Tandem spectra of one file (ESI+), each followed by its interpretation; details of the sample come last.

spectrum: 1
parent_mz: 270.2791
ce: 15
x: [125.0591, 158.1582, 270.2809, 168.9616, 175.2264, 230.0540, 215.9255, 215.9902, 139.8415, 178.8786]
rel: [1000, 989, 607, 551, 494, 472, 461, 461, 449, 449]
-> The ion is C17H36NO+. This scan alone may not settle the call. Much of the strong signal is not assigned to this ion. RT 9.6 min.

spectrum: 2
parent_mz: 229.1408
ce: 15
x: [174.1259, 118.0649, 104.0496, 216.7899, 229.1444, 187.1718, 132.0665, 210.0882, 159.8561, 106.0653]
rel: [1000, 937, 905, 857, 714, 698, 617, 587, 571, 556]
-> Small ions: 106.0653 C7H8N+, 104.0496 C7H6N+. RT 9.8 min.

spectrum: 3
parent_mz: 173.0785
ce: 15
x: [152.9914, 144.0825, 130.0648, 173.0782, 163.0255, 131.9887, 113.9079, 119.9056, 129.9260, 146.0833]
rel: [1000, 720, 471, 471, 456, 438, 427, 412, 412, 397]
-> Unassigned. RT 9.9 min.

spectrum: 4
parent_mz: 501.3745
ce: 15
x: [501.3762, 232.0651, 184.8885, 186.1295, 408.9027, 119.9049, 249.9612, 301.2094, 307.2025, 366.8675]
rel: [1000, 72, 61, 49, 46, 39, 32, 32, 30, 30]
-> Tentative composition C26H54NaO7+. Another ion of the same compound would help confirm this. RT 9.9 min.

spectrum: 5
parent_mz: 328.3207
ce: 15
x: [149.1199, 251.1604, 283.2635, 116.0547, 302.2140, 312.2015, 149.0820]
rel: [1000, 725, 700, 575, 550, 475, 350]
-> Tentative composition C20H42NO2+. Much of the strong signal is not assigned to this ion. RT 10.0 min.

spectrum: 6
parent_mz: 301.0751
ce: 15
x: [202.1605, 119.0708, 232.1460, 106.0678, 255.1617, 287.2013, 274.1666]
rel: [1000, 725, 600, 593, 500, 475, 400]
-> The ion is C18H15NaOP+. Another ion of the same compound would help confirm this. Much of the strong signal is not assigned to this ion. The spectrum may be mixed. RT 10.0 min.

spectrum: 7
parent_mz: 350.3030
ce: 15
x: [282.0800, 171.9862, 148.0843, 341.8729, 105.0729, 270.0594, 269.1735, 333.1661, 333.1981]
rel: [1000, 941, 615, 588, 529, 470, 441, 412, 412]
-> Tentative composition C20H41NNaO2+. Another ion of the same compound would help confirm this. Much of the strong signal is not assigned to this ion. RT 10.0 min.

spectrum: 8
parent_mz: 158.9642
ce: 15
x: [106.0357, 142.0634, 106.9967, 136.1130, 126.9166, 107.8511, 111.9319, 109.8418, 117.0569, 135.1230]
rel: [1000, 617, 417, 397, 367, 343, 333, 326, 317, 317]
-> No annotation. RT 10.2 min.

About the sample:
MS platform: Waters SYNAPT G2-S
